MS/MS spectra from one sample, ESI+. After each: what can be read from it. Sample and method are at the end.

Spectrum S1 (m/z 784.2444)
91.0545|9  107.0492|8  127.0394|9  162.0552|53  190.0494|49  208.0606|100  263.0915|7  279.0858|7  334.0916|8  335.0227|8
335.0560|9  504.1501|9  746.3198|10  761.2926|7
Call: Low-mass fragments fit 127.0394 C6H7O3+, 107.0492 C7H7O+, 91.0545 C7H7+. Eluted at 5.3 min.

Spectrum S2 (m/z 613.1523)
347.0528|10 [C18H12NaO6+]  363.0467|5 [C18H12NaO7+]  365.0634|9 [C18H14NaO7+]  395.0729|2  423.0679|2 [C20H16NaO9+]  449.0837|12 [C22H18NaO9+]  467.0950|49 [C22H20NaO10+]  511.1228|6  613.1528|100 [C28H30NaO14+ (precursor)]
Call: Tentatively 3'-O-Methylmaysin, COc1cc(-c2cc(=O)c3c(O)c(C4OC(C)C(=O)C(O)C4OC4OC(C)C(O)C(O)C4O)c(O)cc3o2)ccc1O or a related isomer (C28H30O14, [M+Na]+). Confidence 0.52. Eluted at 5.3 min.

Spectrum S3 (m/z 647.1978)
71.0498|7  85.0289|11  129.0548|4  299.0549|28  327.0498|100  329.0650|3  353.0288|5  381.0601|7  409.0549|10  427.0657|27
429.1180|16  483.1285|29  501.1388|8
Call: Ranked ion formulas (unconfirmed): C31H35O15+ 0.86. The first would be C31H34O15 as [M+H]+. Under C31H35O15+: fragments: 501.1388 C25H25O11+, 483.1285 C25H23O10+, 429.1180 C22H21O9+, 427.0657 C21H15O10+, 409.0549 C21H13O9+, 381.0601 C20H13O8+, 327.0498 C17H11O7+, 299.0549 C16H11O6+, 85.0289 C4H5O2+, 71.0498 C4H7O+. Eluted at 6.2 min.

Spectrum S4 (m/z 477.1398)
313.0706|61 [C17H13O6+]  323.0551|11  329.0654|5 [C17H13O7+]  335.1909|4  339.0497|12  351.0504|5  353.0658|4  367.0817|5 [C20H15O7+]  383.0767|3  395.0761|100 [C21H15O8+ (loss of C2H10O3)]
409.0922|10 [C22H17O8+ (loss of CH8O3)]  413.0868|18 [C21H17O9+ (loss of C2H8O2)]  427.1013|5 [C22H19O9+ (loss of CH6O2)]
Call: Best ion formula, uncertain: C23H25O11+. Confidence 0.51. Eluted at 6.9 min.

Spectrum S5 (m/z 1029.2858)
247.0600|39 [C13H11O5+]  273.0753|86 [C15H13O5+]  329.0661|44 [C17H13O7+]  353.0651|22 [C19H13O7+]  383.0747|26 [C20H15O8+]  413.0851|37 [C21H17O9+]  431.0965|100 [C21H19O10+]  449.0959|40  457.1129|24 [C23H21O10+]  551.1179|53
567.1144|33 [C28H23O13+]  601.1339|26 [C32H25O12+]  685.1551|30 [C36H29O14+]  703.1649|53 [C36H31O15+]
Call: Best ion formula, uncertain: C48H53O25+. Confidence 0.59. Eluted at 4.2 min.

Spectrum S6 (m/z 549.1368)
163.0729|28 [C8H12NaO2+]  177.0883|80 [C9H14NaO2+]  193.1196|12  207.0989|72 [C10H16NaO3+]  209.1135|11  223.1311|37  239.1246|22  253.1408|51  269.1351|14  283.1494|11 [C22H19+]
315.1786|11  335.0682|16 [C21H12NaO3+]  413.2116|9  549.1363|100 [C27H26NaO11+ (precursor)]
Call: Best ion formula, uncertain: C27H26NaO11+. Confidence 0.51. Eluted at 6.4 min.

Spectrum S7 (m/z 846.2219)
85.0366|5  104.9263|5  163.0381|6  246.7956|6  333.9633|6  359.0728|30 [C16H16NaO8+]  366.1136|6 [C24H16NO3+]  472.0187|6  510.1394|51  685.7311|7
846.2207|100 [C40H41NNaO18+ (precursor)]
Call: Ion C40H41NNaO18+, likely [M+Na]+ of C40H41NO18; structure open. This ion alone may not settle the call. Confidence 0.80. Eluted at 5.5 min.

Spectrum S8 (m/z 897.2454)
247.0600|56 [C13H11O5+]  273.0755|100 [C15H13O5+]  299.0547|16 [C16H11O6+]  327.0502|25 [C17H11O7+]  395.0764|23 [C21H15O8+]  413.0867|75  419.0765|13 [C23H15O8+]  431.0969|15  445.1057|22  515.0968|14
531.0908|17  533.1074|26  549.1023|20  599.1175|14 [C30H24NaO12+]
Call: Best ion formula, uncertain: C41H46NaO21+. This ion alone may not settle the call. Confidence 0.55. Eluted at 5.3 min.

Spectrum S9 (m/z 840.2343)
91.0547|7 [C7H7+]  109.0286|6 [C6H5O2+]  127.0394|9 [C6H7O3+]  145.0491|4  162.0548|17 [C9H8NO2+]  163.0389|100 [C9H7O3+]  188.0343|43 [C10H6NO3+]  199.0605|3  208.0604|3  263.0912|11 [C14H15O5+]
319.0807|6 [C16H15O7+]  337.0912|4  468.1282|6 [C24H22NO9+]  746.2800|4
Call: Best ion formula, uncertain: C40H42NO19+. Confidence 0.74. Eluted at 5.3 min.

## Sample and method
Species: Schizachyrium scoparium
MS platform: Orbitrap Fusion
Run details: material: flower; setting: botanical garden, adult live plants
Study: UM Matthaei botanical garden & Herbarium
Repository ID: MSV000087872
